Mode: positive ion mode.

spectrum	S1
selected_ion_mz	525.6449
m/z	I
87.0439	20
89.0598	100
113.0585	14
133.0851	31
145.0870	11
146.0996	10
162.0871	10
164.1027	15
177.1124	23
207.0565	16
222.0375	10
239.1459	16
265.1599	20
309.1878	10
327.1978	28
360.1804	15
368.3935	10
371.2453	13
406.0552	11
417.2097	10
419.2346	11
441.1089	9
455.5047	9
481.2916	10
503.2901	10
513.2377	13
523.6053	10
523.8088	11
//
Low-mass fragments fit 89.0598 C4H9O2+, 87.0439 C4H7O2+. Often a marker: 89.0598 (polyethylene glycol unit); isomers are possible. Retention time: 3.6 min.

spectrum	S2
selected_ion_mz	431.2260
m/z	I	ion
80.0539	5
87.0405	2
89.0587	21	C4H9O2+
102.0684	6
107.0695	2	C4H11O3+
124.0797	5
133.0623	2	C7H10NaO+
133.0854	18	C6H13O3+
144.0766	2
146.0930	4
155.0981	3
164.1051	5
166.0874	2
175.0886	2
177.1124	12	C8H17O4+
190.1258	2
192.1038	2
199.1280	4
210.1213	3
239.1407	2
251.1254	3	C12H20NaO4+ (loss of C7H16O5)
268.0367	2
333.9712	2
354.1272	2
395.2563	2
405.7505	2
412.0531	2
431.2251	100	C19H36NaO9+ precursor
//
Likely formula C19H36O9 ([M+Na]+, ion C19H36NaO9+). This ion alone may not settle the call. Retention time: 3.7 min.

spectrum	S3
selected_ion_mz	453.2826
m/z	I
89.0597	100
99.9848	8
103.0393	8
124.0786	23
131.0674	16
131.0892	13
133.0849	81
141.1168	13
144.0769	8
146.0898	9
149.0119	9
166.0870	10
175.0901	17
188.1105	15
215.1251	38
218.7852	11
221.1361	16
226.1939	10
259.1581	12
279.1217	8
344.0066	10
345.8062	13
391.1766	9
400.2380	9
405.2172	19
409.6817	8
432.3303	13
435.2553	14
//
Low-mass fragments fit 166.0870 C9H12NO2+, 103.0393 C4H7O3+, 89.0597 C4H9O2+. Often a marker: 89.0597 (polyethylene glycol unit); isomers are possible. Retention time: 3.7 min.

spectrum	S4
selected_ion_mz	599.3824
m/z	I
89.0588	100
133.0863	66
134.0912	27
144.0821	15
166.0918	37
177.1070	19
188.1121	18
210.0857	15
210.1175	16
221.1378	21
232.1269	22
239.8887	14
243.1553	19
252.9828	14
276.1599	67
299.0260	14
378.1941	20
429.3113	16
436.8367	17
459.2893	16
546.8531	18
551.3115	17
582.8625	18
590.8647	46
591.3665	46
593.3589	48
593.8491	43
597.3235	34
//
Low-mass fragments fit 133.0863 C6H13O3+, 89.0588 C4H9O2+. Often a marker: 133.0863 (polyethylene glycol unit), 89.0588 (polyethylene glycol unit); isomers are possible. Retention time: 3.6 min.

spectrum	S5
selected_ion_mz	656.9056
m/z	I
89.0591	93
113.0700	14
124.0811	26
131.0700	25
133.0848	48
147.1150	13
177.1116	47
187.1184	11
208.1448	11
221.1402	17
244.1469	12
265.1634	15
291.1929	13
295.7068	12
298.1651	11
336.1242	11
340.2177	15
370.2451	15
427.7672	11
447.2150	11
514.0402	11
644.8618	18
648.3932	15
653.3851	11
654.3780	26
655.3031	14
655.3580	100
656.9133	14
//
Low-mass fragments fit 113.0700 C5H9N2O+, 89.0591 C4H9O2+. Often a marker: 89.0591 (polyethylene glycol unit); isomers are possible. Retention time: 3.7 min.

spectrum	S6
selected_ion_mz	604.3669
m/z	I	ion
80.0544	9
87.0438	12	C4H7O2+
89.0594	100	C4H9O2+
90.0625	12
102.0676	9
124.0817	8
133.0861	92	C6H13O3+
144.0762	13
155.0982	26
177.1122	67	C8H17O4+
178.1148	8
188.0982	9
199.1250	24
201.1110	8	C10H17O4+
221.1364	47
232.1310	8
243.1522	18
265.1641	25	C12H25O6+
278.1258	7
309.1859	10	C21H25O2+
353.2219	9
572.3288	7
593.3528	29
601.8029	7
601.8619	27
602.0371	8
602.3513	22
602.8621	18
//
Best ion formula, uncertain: C30H54NO11+. A better scan would help confirm this. Retention time: 3.6 min.

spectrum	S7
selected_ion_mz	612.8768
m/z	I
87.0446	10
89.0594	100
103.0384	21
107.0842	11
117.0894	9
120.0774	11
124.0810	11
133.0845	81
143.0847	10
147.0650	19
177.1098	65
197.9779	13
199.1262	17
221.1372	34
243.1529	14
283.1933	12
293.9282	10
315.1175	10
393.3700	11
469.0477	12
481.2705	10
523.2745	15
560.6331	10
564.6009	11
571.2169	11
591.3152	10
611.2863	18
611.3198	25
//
Low-mass fragments fit 143.0847 C11H11+, 103.0384 C4H7O3+, 89.0594 C4H9O2+, 87.0446 C4H7O2+. Often a marker: 89.0594 (polyethylene glycol unit); isomers are possible. Retention time: 3.7 min.

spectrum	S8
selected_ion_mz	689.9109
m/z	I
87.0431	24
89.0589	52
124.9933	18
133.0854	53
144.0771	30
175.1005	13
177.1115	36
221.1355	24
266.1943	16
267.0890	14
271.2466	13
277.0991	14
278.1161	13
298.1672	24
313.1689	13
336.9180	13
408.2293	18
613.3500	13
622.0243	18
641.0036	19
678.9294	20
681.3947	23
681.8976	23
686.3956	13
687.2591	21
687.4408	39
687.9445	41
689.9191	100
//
Low-mass fragments fit 89.0589 C4H9O2+, 87.0431 C4H7O2+. Often a marker: 89.0589 (polyethylene glycol unit); isomers are possible. Retention time: 3.7 min.

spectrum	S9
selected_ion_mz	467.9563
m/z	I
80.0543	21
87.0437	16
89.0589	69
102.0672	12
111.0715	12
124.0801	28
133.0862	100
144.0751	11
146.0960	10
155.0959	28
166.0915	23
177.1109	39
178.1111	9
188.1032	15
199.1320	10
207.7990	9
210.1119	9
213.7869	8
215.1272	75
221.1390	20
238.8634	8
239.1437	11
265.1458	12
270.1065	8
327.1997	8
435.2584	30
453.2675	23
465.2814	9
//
Low-mass fragments fit 146.0960 C10H12N+, 133.0862 C6H13O3+, 89.0589 C4H9O2+, 87.0437 C4H7O2+. Often a marker: 133.0862 (polyethylene glycol unit), 89.0589 (polyethylene glycol unit); isomers are possible. Retention time: 3.8 min.

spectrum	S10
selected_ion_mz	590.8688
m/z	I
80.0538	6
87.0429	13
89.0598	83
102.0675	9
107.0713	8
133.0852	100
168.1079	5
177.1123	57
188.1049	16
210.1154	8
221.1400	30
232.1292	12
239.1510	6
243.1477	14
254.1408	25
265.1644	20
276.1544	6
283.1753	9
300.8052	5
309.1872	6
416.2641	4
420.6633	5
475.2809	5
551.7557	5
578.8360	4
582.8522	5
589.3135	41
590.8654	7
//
Low-mass fragments fit 89.0598 C4H9O2+, 87.0429 C4H7O2+. Often a marker: 89.0598 (polyethylene glycol unit); isomers are possible. Retention time: 3.6 min.

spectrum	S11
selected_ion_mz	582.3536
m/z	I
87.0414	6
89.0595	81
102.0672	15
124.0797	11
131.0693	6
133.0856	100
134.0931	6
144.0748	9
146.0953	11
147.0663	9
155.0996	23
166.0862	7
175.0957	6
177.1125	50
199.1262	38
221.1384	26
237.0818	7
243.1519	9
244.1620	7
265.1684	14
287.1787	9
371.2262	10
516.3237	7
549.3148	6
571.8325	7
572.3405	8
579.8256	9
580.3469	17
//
Low-mass fragments fit 146.0953 C10H12N+, 89.0595 C4H9O2+. Often a marker: 89.0595 (polyethylene glycol unit); isomers are possible. Retention time: 3.6 min.

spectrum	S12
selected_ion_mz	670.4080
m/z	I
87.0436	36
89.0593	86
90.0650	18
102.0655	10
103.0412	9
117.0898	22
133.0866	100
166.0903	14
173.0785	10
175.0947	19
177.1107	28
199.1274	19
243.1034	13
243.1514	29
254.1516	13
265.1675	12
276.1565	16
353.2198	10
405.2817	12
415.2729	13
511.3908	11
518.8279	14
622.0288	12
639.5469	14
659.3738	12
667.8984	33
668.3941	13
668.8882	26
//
Low-mass fragments fit 133.0866 C6H13O3+, 102.0655 C3H8N3O+, 89.0593 C4H9O2+, 87.0436 C4H7O2+. Often a marker: 133.0866 (polyethylene glycol unit), 89.0593 (polyethylene glycol unit); isomers are possible. Retention time: 3.7 min.

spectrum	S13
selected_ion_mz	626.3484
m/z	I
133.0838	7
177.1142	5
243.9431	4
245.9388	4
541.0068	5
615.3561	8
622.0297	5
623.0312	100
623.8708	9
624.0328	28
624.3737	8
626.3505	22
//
Best ion formula, uncertain: C30H53NNaO11+. This ion alone may not settle the call. Some main peaks are unassigned, so the spectrum may be mixed. Retention time: 3.7 min.

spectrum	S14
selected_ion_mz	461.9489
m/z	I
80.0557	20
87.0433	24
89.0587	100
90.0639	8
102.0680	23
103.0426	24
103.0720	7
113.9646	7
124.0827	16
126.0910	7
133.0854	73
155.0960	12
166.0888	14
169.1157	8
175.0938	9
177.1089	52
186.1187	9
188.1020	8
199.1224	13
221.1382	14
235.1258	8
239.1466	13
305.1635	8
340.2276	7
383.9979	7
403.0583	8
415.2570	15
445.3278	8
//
Low-mass fragments fit 89.0587 C4H9O2+, 87.0433 C4H7O2+. Often a marker: 89.0587 (polyethylene glycol unit); isomers are possible. Retention time: 3.8 min.

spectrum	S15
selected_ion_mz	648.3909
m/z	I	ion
80.0542	15
87.0431	12	C4H7O2+
89.0593	45	C4H9O2+
102.0667	16
124.0801	7
133.0864	100	C6H13O3+
144.0749	13
146.0191	7
146.0923	10
155.0979	15
166.0897	15
175.0985	10	C11H13NO+•
177.1111	49	C8H17O4+
199.1289	25
221.1383	30	C10H21O5+
243.1527	16
254.1371	9	C13H20NO4+
265.1638	23	C12H25O6+
287.1790	7	C22H23+
304.8170	9
353.2223	10
390.7378	9
531.8904	8
613.3381	12
637.3736	19
638.3680	8
645.8797	52
646.4112	15
//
Best ion formula, uncertain: C32H58NO12+. A better scan would help confirm this. Retention time: 3.7 min.

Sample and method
Source: Homo sapiens
Instrument: maXis impact HD
Extract: 90% ethanol-water
Material: stool (fecal swab)
Method: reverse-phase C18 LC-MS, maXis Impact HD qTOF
Project: American Gut Phase 1 - Metabolomics
Accession: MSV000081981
